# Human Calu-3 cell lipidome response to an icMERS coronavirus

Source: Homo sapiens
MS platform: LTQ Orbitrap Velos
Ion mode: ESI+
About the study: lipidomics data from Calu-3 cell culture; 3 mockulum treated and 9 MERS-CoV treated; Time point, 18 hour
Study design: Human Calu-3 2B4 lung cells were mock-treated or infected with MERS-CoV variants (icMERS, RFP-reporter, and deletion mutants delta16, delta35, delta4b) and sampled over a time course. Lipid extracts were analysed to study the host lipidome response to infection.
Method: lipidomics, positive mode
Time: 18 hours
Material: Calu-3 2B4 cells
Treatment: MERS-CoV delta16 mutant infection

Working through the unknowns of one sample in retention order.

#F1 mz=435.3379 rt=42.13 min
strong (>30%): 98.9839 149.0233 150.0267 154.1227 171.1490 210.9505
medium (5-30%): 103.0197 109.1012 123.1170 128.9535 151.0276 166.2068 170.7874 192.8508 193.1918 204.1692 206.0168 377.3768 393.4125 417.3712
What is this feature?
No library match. No formula scored well. Low-mass fragments fit 154.1227 C9H16NO+, 123.1170 C9H15+, 109.1012 C8H13+.

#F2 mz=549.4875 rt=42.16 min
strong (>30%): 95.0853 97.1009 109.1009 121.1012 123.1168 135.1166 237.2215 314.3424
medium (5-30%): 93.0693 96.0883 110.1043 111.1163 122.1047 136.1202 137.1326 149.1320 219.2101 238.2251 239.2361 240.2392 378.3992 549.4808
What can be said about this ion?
Likely formula C35H66O5 ([M+H-H2O]+, ion C35H65O4+). Confidence 0.87.
Peak formulas, by exact mass: 239.2361: C16H31O+; 237.2215: C16H29O+; 219.2101: C16H27+; 149.1320: C11H17+; 137.1326: C10H17+; 135.1166: C10H15+; 123.1168: C9H15+; 121.1012: C9H13+; 111.1163: C8H15+; 109.1009: C8H13+; 97.1009: C7H13+; 95.0853: C7H11+; 93.0693: C7H9+

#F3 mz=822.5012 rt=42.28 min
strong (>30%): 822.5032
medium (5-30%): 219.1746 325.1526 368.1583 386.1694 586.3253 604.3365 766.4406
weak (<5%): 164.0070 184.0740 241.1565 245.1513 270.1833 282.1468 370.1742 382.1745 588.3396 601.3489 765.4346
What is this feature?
Likely formula C48H69N3O7 ([M+Na]+, ion C48H69N3NaO7+). Confidence 0.89.
Candidates for C48H69N3O7 [M+Na]+, with the chance of each: CC(C)(C)c1cc(Cn2c(=O)n(Cc3cc(C(C)(C)C)c(O)c(C(C)(C)C)c3)c(=O)n(Cc3cc(C(C)(C)C)c(O)c(C(C)(C)CO)c3)c2=O)cc(C(C)(C)C)c1O (in silico) 7%; CC(C)(C)c1cc(Cn2c(=O)n(Cc3cc(C(C)(C)C)c(O)c(C(C)(C)C)c3)c(=O)n(C(O)c3cc(C(C)(C)C)c(O)c(C(C)(C)C)c3)c2=O)cc(C(C)(C)C)c1O (in silico) 4%; CC(C)(C)c1cc(Cn2c(=O)n(Cc3cc(C(C)(C)C)c(O)c(C(C)(C)C)c3)c(=O)n(Cc3cc(C(C)(C)C)c(O)c(C(C)(C)C)c3O)c2=O)cc(C(C)(C)C)c1O (in silico) 4%; none of these 85%
Peak formulas, by exact mass: 822.5032: C48H69N3NaO7+ precursor; 766.4406: C44H61N3NaO7+; 601.3489: C36H50NaO6+; 588.3396: C33H47N3NaO5+; 386.1694: C18H25N3NaO5+; 370.1742: C18H25N3NaO4+; 368.1583: C18H23N3NaO4+; 325.1526: C17H22N2NaO3+; 282.1468: C16H21NNaO2+; 270.1833: C16H25NNaO+; 245.1513: C14H22NaO2+; 241.1565: C15H22NaO+; 219.1746: C15H23O+; 184.0740: C10H11NNaO+; 164.0070: C4H3N3NaO3+

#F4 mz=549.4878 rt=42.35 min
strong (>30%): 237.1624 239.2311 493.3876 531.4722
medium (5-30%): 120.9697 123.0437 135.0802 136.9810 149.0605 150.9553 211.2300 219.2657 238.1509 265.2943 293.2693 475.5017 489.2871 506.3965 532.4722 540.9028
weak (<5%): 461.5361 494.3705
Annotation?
Tentative composition C35H65O4+.

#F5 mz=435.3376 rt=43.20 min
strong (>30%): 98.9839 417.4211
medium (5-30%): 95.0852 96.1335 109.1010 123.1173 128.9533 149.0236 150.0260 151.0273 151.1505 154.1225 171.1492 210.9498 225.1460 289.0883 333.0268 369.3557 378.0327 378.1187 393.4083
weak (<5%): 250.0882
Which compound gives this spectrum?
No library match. No formula scored well. Low-mass fragments fit 171.1492 C9H19N2O+, 154.1225 C9H16NO+, 123.1173 C9H15+, 109.1010 C8H13+, 95.0852 C7H11+.

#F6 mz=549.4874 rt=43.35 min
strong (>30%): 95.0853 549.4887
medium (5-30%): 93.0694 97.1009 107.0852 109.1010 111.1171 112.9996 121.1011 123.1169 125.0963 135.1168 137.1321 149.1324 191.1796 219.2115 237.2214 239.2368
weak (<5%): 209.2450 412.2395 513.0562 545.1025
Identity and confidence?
Likely formula C35H66O5 ([M+H-H2O]+, ion C35H65O4+). Likely class: Glycerolipids. Confidence 0.89.
Peak formulas, by exact mass: 549.4887: C35H65O4+ precursor; 239.2368: C16H31O+; 237.2214: C16H29O+; 219.2115: C16H27+; 191.1796: C14H23+; 149.1324: C11H17+; 137.1321: C10H17+; 135.1168: C10H15+; 125.0963: C8H13O+; 123.1169: C9H15+; 121.1011: C9H13+; 111.1171: C8H15+; 109.1010: C8H13+; 107.0852: C8H11+; 97.1009: C7H13+; 95.0853: C7H11+; 93.0694: C7H9+

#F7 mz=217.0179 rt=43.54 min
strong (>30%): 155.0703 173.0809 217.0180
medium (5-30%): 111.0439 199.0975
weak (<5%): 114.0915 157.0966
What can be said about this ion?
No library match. No formula scored well. Low-mass fragments fit 111.0439 C6H7O2+.

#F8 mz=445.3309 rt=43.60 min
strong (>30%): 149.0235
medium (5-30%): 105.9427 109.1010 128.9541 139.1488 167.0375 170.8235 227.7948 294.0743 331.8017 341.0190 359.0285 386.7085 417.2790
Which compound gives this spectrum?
Tentative composition C28H45O4+. A better scan would help confirm this. Confidence 0.83.
Peak formulas, by exact mass: 149.0235: C8H5O3+; 139.1488: C10H19+; 109.1010: C8H13+

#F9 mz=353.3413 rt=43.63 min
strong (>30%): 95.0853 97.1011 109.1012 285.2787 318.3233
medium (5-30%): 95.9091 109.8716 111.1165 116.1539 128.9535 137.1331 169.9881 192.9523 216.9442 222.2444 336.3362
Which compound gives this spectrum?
Tentative composition C23H45O2+. A better scan would help confirm this. Confidence 0.72.
Peak formulas, by exact mass: 285.2787: C18H37O2+; 137.1331: C10H17+; 111.1165: C8H15+; 109.1012: C8H13+; 97.1011: C7H13+; 95.0853: C7H11+

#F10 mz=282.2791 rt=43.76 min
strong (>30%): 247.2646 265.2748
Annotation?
Ion formula C18H36NO+; adduct and structure open. A better scan would help confirm this.

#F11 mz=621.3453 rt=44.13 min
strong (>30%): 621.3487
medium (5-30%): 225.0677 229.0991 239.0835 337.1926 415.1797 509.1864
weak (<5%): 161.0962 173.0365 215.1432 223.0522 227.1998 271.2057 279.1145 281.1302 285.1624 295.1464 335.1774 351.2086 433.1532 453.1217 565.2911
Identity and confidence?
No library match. Formula candidates: C34H55O6P2+, score 0.57. The first would be C34H54O6P2 as [M+H]+. Assuming C34H55O6P2+: assigned ions: 415.1797 C20H33O5P2+, 351.2086 C20H32O3P+, 337.1926 C19H30O3P+, 335.1774 C19H28O3P+, 295.1464 C16H24O3P+, 285.1624 C15H26O3P+, 281.1302 C15H22O3P+, 279.1145 C15H20O3P+, 271.2057 C19H27O+, 239.0835 C12H16O3P+, 229.0991 C11H18O3P+, 227.1998 C14H27O2+, 225.0677 C11H14O3P+, 223.0522 C11H12O3P+, 215.1432 C15H19O+, 173.0365 C7H10O3P+, 161.0962 C11H13O+.

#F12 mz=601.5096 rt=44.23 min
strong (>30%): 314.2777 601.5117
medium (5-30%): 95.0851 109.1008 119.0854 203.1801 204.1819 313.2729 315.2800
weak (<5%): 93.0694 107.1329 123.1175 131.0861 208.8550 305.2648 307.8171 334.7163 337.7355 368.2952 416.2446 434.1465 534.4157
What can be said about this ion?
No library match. No formula scored well. Low-mass fragments fit 131.0861 C10H11+, 123.1175 C9H15+, 119.0854 C9H11+, 109.1008 C8H13+, 95.0851 C7H11+, 93.0694 C7H9+.

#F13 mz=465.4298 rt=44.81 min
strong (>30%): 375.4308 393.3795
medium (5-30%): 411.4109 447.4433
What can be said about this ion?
Tentative composition C30H57O3+. This ion alone may not settle the call. Much of the strong signal is not assigned to this ion.

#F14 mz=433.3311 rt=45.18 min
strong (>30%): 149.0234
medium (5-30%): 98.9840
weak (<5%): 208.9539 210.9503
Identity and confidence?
Tentative composition C27H45O4+. Confidence 0.58.
Candidates for C27H44O4 [M+H]+, with the chance of each: 2-O-decyl 1-O-nonyl benzene-1,2-dicarboxylate, CCCCCCCCCCOC(=O)c1ccccc1C(=O)OCCCCCCCCC 16%; none of these 84%
Peak formulas, by exact mass: 149.0234: C8H5O3+

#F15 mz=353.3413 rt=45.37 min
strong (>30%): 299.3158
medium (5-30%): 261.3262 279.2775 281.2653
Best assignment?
Tentative composition C23H45O2+. A better scan would help confirm this. Much of the strong signal is not assigned to this ion.

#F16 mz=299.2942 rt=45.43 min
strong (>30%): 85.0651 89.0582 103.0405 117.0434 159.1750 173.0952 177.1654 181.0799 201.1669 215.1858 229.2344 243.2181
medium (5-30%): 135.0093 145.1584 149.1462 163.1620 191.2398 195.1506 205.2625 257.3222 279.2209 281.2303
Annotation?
Tentative composition C19H39O2+. Much of the strong signal is not assigned to this ion.

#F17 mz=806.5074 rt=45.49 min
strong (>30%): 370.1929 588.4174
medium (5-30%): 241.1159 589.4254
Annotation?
Likely formula C48H69N3O6 ([M+Na]+, ion C48H69N3NaO6+). A better scan would help confirm this. Confidence 0.75.
Candidates for C48H69N3O6 [M+Na]+, with the chance of each: Irganox 3114, CC(C)(C)c1cc(Cn2c(=O)n(Cc3cc(C(C)(C)C)c(O)c(C(C)(C)C)c3)c(=O)n(Cc3cc(C(C)(C)C)c(O)c(C(C)(C)C)c3)c2=O)cc(C(C)(C)C)c1O 30%; none of these 70%
Peak formulas, by exact mass: 241.1159: C9H18N2NaO4+

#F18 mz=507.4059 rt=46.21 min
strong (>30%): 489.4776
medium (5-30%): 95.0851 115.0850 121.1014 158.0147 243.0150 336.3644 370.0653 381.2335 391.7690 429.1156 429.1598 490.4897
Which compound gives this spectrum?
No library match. No formula scored well. Low-mass fragments fit 121.1014 C9H13+, 95.0851 C7H11+.

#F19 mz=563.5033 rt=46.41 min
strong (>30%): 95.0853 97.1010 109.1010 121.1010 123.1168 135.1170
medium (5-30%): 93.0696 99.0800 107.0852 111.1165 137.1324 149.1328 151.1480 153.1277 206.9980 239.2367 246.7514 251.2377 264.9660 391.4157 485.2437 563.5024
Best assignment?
Tentative composition C36H67O4+.
Peak formulas, by exact mass: 563.5024: C36H67O4+ precursor; 251.2377: C17H31O+; 239.2367: C16H31O+; 153.1277: C10H17O+; 151.1480: C11H19+; 149.1328: C11H17+; 137.1324: C10H17+; 135.1170: C10H15+; 123.1168: C9H15+; 121.1010: C9H13+; 111.1165: C8H15+; 109.1010: C8H13+; 107.0852: C8H11+; 99.0800: C6H11O+; 97.1010: C7H13+; 95.0853: C7H11+; 93.0696: C7H9+

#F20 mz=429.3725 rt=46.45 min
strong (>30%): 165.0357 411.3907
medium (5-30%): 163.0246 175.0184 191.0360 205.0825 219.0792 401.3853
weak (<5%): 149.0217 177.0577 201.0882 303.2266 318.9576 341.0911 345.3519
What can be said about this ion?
Ion formula C29H49O2+; adduct and structure open. A better scan would help confirm this.

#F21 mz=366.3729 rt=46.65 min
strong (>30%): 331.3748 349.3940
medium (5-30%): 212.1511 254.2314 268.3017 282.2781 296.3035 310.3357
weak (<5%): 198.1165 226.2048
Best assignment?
Ion formula C24H48NO+; adduct and structure open. A better scan would help confirm this. Much of the strong signal is not assigned to this ion.

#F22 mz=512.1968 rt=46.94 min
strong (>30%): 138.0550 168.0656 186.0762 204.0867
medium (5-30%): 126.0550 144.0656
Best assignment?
[M+H-H2O]+ of C20H35NO15; a weak lead is globo-H, CC(=O)NC1C(O)OC(CO)C(O)C1OC1OC(CO)C(O)C(O)C1OC1OC(C)C(O)C(O)C1O or something close to it. Likely class: Organooxygen compounds. Confidence 0.52.
Candidates for C20H35NO15 [M+H-H2O]+, with the chance of each: globo-H, CC(=O)NC1C(O)OC(CO)C(O)C1OC1OC(CO)C(O)C(O)C1OC1OC(C)C(O)C(O)C1O 31%; Glycan Le-X Trisaccharide, CC(=O)NC1C(O)OC(CO)C(OC2OC(CO)C(O)C(O)C2O)C1OC1OC(C)C(O)C(O)C1O 8%; Glycan Le-A Trisaccharide, CC(=O)NC1C(O)OC(CO)C(OC2OC(C)C(O)C(O)C2O)C1OC1OC(CO)C(O)C(O)C1O 6%; none of these 55%
Peak formulas, by exact mass: 204.0867: C8H14NO5+; 186.0762: C8H12NO4+; 168.0656: C8H10NO3+; 144.0656: C6H10NO3+; 138.0550: C7H8NO2+; 126.0550: C6H8NO2+
